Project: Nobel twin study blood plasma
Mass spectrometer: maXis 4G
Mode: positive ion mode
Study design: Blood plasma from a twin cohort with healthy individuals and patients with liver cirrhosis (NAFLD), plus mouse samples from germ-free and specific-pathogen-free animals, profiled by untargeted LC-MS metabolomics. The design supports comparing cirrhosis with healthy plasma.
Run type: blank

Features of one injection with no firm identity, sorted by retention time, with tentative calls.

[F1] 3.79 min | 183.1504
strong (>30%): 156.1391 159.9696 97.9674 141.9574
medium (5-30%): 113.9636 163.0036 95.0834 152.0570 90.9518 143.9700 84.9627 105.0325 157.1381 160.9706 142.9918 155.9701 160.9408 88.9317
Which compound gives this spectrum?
Composition C10H19N2O+; not identified further. A better scan would help confirm this. Some main peaks are unassigned, so the spectrum may be mixed.

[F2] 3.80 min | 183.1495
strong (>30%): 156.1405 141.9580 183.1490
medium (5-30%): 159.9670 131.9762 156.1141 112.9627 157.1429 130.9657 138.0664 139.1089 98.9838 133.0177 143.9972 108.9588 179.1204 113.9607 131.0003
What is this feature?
Composition C10H19N2O+; not identified further. A better scan would help confirm this. Some main peaks are unassigned, so the spectrum may be mixed.

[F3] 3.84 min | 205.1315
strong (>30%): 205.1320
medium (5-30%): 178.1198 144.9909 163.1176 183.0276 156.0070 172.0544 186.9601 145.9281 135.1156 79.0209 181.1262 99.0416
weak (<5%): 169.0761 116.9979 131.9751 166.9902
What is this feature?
Composition C10H18N2NaO+; not identified further. A better scan would help confirm this.

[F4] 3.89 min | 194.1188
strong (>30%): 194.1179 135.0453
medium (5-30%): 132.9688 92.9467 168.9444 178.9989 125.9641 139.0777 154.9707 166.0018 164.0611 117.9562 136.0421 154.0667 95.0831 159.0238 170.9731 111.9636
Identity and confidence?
Tentative composition C11H16NO2+. A better scan would help confirm this.

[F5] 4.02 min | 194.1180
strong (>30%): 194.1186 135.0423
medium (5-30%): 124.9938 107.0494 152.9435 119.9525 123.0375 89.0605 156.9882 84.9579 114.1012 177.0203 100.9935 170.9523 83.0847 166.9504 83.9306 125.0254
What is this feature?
Tentative composition C11H16NO2+.

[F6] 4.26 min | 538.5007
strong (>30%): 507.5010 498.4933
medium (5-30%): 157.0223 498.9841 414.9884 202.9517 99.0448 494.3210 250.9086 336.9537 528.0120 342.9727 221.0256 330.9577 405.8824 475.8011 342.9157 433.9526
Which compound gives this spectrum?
Likely inorganic or metal-containing ion. (p = 0.65)

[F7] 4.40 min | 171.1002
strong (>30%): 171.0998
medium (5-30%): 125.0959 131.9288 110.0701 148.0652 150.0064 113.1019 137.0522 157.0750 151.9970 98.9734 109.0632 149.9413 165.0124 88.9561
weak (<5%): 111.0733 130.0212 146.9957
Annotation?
Losses from the precursor: CH2O2 to 125.0959.

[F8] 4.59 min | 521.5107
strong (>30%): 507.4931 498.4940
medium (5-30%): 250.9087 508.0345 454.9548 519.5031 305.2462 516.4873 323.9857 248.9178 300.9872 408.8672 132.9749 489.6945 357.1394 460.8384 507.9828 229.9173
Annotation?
Likely inorganic or metal-containing ion. (p = 0.65)

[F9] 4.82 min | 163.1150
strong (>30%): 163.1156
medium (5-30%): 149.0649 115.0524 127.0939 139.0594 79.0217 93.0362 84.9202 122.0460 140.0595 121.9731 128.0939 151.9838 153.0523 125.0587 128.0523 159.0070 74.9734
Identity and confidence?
Tentative composition C8H19OS+. A better scan would help confirm this.

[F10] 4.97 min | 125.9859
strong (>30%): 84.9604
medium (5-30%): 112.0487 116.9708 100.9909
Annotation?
Likely inorganic or metal-containing ion. (p = 0.65)

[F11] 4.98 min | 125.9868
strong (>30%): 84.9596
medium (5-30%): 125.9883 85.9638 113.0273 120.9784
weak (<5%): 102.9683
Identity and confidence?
Likely inorganic or metal-containing ion. (p = 0.65)

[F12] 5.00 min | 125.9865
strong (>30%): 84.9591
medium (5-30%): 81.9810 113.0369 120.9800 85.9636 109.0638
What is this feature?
Likely inorganic or metal-containing ion. (p = 0.80)

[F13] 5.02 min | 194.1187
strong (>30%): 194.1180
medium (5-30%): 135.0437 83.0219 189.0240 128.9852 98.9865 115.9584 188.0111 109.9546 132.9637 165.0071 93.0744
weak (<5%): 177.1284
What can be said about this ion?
Tentative composition C11H16NO2+. A better scan would help confirm this.

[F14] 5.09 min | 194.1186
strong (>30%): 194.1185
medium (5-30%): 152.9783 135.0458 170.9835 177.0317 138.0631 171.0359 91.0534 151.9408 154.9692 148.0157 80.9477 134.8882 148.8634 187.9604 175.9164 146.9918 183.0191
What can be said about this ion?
Tentative composition C11H16NO2+. A better scan would help confirm this.

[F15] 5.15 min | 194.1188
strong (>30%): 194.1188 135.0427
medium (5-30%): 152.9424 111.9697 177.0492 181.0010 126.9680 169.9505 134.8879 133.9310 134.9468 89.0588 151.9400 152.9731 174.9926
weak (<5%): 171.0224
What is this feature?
Tentative composition C11H16NO2+. A better scan would help confirm this.
